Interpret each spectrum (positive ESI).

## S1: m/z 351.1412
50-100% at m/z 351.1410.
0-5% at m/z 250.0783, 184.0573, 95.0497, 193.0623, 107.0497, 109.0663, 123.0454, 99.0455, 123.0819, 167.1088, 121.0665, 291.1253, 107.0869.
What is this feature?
Ion C16H24NaO7+, likely [M+Na]+ of C16H24O7; structure open. Elutes at 2.2 min.

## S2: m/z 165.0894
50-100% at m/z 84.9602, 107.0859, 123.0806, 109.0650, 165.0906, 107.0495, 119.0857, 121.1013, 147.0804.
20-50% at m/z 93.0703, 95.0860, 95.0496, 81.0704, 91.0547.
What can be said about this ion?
Mass differences fit H2O to 147.0804. By mass alone: 119.0857 C9H11+, 109.0650 C7H9O+, 107.0859 C8H11+, 107.0495 C7H7O+, 95.0860 C7H11+, 95.0496 C6H7O+, 93.0703 C7H9+, 91.0547 C7H7+, 81.0704 C6H9+. Commonly read as 91.0547 (benzyl or tropylium), though other structures fit. Formula: undetermined. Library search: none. Elutes at 2.2 min.

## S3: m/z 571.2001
50-100% at m/z 181.0494 [C9H9O4+].
5-20% at m/z 219.1014 [C13H15O3+], 182.0529, 167.0702 [C9H11O3+].
0-5% at m/z 220.1048, 199.0596, 319.1174, 239.0913, 181.0881, 205.0889, 140.0467, 155.0703, 193.0886, 343.1023.
Identity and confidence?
Ion C26H35O14+, likely [M+H]+ of C26H34O14; structure open. (p = 0.88). Elutes at 2.3 min.

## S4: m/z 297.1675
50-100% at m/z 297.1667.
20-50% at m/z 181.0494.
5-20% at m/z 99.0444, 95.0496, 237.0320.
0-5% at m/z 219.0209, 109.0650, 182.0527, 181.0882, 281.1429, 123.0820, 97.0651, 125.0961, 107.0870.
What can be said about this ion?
Tentative composition C14H26NaO5+. Elutes at 2.2 min.

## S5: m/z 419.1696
50-100% at m/z 330.1095 [C18H18O6+•], 315.0859 [C17H15O6+], 249.1118 [C14H17O4+], 167.0703 [C9H11O3+].
20-50% at m/z 205.0858 [C12H13O3+], 217.0858 [C13H13O3+], 331.1136, 173.0597 [C11H9O2+].
5-20% at m/z 383.1480, 247.0963 [C14H15O4+], 316.0897, 187.0753 [C12H11O2+], 159.0804 [C11H11O+], 351.1224 [C21H19O5+ (loss of CH8O3)].
What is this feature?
Likely syringaresinol, COc1cc(C2OCC3C(c4cc(OC)c(O)c(OC)c4)OCC23)cc(OC)c1O or a close isomer (C22H26O8, [M+H]+). (p = 0.79). Elutes at 2.3 min.
Chance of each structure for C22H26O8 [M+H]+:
  syringaresinol, COc1cc(C2OCC3C(c4cc(OC)c(O)c(OC)c4)OCC23)cc(OC)c1O: 43%
  not listed: 57%

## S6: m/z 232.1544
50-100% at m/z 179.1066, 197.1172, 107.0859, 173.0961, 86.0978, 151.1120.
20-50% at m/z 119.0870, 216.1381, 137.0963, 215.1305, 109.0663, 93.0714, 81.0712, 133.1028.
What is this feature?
The ion is C11H22NO4+. This scan alone may not settle the call. Elutes at 2.1 min.

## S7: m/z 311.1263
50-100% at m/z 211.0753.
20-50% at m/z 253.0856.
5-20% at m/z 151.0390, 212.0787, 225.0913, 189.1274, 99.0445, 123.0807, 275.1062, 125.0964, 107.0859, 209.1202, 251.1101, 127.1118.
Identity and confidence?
By mass alone: 127.1118 C8H15O+, 107.0859 C8H11+, 99.0445 C5H7O2+. Formula: undetermined. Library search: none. Elutes at 2.2 min.

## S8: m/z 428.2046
50-100% at m/z 184.0733 [C5H15NO4P+], 104.1074 [C5H14NO+].
20-50% at m/z 428.2037 [C17H35NO9P+ precursor].
5-20% at m/z 86.0970 [C5H12N+], 410.1930 [C17H33NO8P+ (loss of H2O)], 185.0768, 124.9998 [C2H6O4P+].
0-5% at m/z 105.1106, 181.0494, 125.0960, 245.1381, 411.1956, 189.1121, 97.1016.
Annotation?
Likely the lipid LPC 9:1;O2 (C17H34NO9P, [M+H]+). (p = 0.77). Elutes at 2.3 min.

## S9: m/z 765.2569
50-100% at m/z 765.2567 [C34H46NaO18+ precursor].
20-50% at m/z 603.2040 [C28H36NaO13+].
5-20% at m/z 249.1118 [C14H17O4+], 604.2072.
0-5% at m/z 250.1200 [C14H18O4+•], 602.2081 [C23H38O18+•], 441.1602, 185.0446 [C8H9O5+], 181.0520, 449.1489, 605.2190, 601.2008 [C23H37O18+], 591.1851 [C32H31O11+], 440.1441.
Best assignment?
Likely Eleutheroside E, COc1cc(C2OCC3C(c4cc(OC)c(OC5OC(CO)C(O)C(O)C5O)c(OC)c4)OCC23)cc(OC)c1OC1OC(CO)C(O)C(O)C1O or a close isomer (C34H46O18, [M+Na]+). (p = 0.77). Elutes at 2.3 min.
Chance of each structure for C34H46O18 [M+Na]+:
  Eleutheroside E, COc1cc(C2OCC3C(c4cc(OC)c(OC5OC(CO)C(O)C(O)C5O)c(OC)c4)OCC23)cc(OC)c1OC1OC(CO)C(O)C(O)C1O: 77%
  not listed: 23%

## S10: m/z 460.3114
50-100% at m/z 89.0602 [C4H9O2+], 133.0860 [C6H13O3+].
20-50% at m/z 415.2535 [C18H39O10+ (loss of C2H7N)], 177.1121 [C8H17O4+], 265.1431.
5-20% at m/z 460.3117 [C20H46NO10+ precursor], 416.2574, 221.1380 [C10H21O5+], 247.1324 [C15H19O3+], 87.0445 [C4H7O2+], 134.0894.
0-5% at m/z 193.0858 [C11H13O3+], 90.0634, 371.2275 [C16H35O9+ (loss of C4H11NO)].
Identity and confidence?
[M+NH4]+ of C20H42O10; best candidate, uncertain: PEG-10EO, CCOCCOCCOCCOCCOCCOCCOCCOCCOCCO. (p = 0.54). Elutes at 2.2 min.
Chance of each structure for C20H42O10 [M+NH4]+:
  PEG-10EO, CCOCCOCCOCCOCCOCCOCCOCCOCCOCCO: 54%
  not listed: 46%

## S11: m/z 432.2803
50-100% at m/z 89.0602 [C4H9O2+ (*CCOCCO)], 133.0860 [C6H13O3+ (*CCOCCOCCO)].
20-50% at m/z 177.1120 [C8H17O4+ (*CCOCCOCCOCCO)].
5-20% at m/z 415.2534 [C18H39O10+ (loss of NH3)], 90.0634, 134.0893.
0-5% at m/z 416.2569, 87.0446 [C4H7O2+], 221.1381, 303.0860, 85.0289, 145.0494, 178.1154, 131.0704.
Which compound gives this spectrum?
[M+NH4]+ of C18H38O10, probably Nonaethylene glycol, OCCOCCOCCOCCOCCOCCOCCOCCOCCO. (p = 0.88). Elutes at 2.2 min.
Chance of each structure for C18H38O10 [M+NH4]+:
  Nonaethylene glycol, OCCOCCOCCOCCOCCOCCOCCOCCOCCO: 88%
  not listed: 12%

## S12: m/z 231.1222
50-100% at m/z 83.0861 [C6H11+], 175.0964 [C8H15O4+ (loss of C3H4O)], 184.1695, 231.1220 [C11H19O5+ precursor], 111.0807 [C7H11O+].
20-50% at m/z 213.1117 [C11H17O4+ (loss of H2O)], 157.0858 [C8H13O3+ (loss of C3H6O2)], 185.1728.
5-20% at m/z 129.0910 [C7H13O2+], 139.0753 [C8H11O2+ (loss of C3H8O3)], 176.0996, 95.0859 [C7H11+], 121.1014, 93.0703 [C7H9+].
Annotation?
Ion C11H19O5+, likely [M+H]+ of C11H18O5; structure open. (p = 0.81). Elutes at 2.3 min.
Chance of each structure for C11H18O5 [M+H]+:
  8-(oxiran-2-ylmethoxy)-8-oxooctanoic acid, O=C(O)CCCCCCC(=O)OCC1CO1: 23%
  not listed: 77%

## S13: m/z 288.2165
50-100% at m/z 207.1378 [C13H19O2+ (loss of C2H11NO2)], 217.1220, 99.0444 [C5H7O2+].
20-50% at m/z 127.0754 [C7H11O2+], 167.0725, 121.0650 [C8H9O+], 235.1365, 237.1120, 209.1535 [C13H21O2+ (loss of C2H9NO2)], 195.1014, 109.0663, 189.1275 [C13H17O+ (loss of C2H13NO3)], 255.1230, 147.1168 [C11H15+].
Annotation?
The ion is C15H30NO4+. This scan alone may not settle the call. (p = 0.97). Elutes at 2.3 min.

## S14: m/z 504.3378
50-100% at m/z 89.0602 [C4H9O2+], 133.0860 [C6H13O3+].
20-50% at m/z 177.1120 [C8H17O4+], 459.2791 [C20H43O11+ (loss of C2H7N)].
5-20% at m/z 504.3376 [C22H50NO11+ precursor], 460.2827, 134.0892, 221.1374, 211.0961 [C11H15O4+], 87.0445 [C4H7O2+], 181.0495 [C9H9O4+].
0-5% at m/z 90.0635, 415.2543, 283.1751.
Which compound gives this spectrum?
[M+NH4]+ of C22H46O11; best candidate, uncertain: CCOCCOCCOCCOCCOCCOCCOCCOCCOCCOCCO. Likely class: Organooxygen compounds. (p = 0.64). Elutes at 2.3 min.
Chance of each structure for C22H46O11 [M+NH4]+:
  CCOCCOCCOCCOCCOCCOCCOCCOCCOCCOCCO: 64%
  OCCOCCOCCOCCOCCCCOCCOCCOCCOCCOCCO: 3%
  not listed: 33%

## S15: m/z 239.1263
50-100% at m/z 239.1253 [C11H20NaO4+ precursor], 111.0807 [C7H11O+], 99.0444 [C5H7O2+].
20-50% at m/z 95.0496 [C6H7O+], 223.1362.
5-20% at m/z 123.0805, 109.0651 [C7H9O+], 161.0982, 107.0858 [C8H11+], 135.0804, 125.0963, 137.0960 [C9H13O+], 153.0929, 93.0704 [C7H9+].
Identity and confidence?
Tentative composition C11H20NaO4+. This spectrum alone may not be enough to confirm it. (p = 0.61). Elutes at 2.2 min.

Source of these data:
Listed for the study as a whole: Homo sapiens, environmental samples
MS platform: Orbitrap (Q-Exactive)
Study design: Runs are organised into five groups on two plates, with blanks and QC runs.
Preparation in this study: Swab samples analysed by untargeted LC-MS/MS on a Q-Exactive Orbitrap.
Material: swab
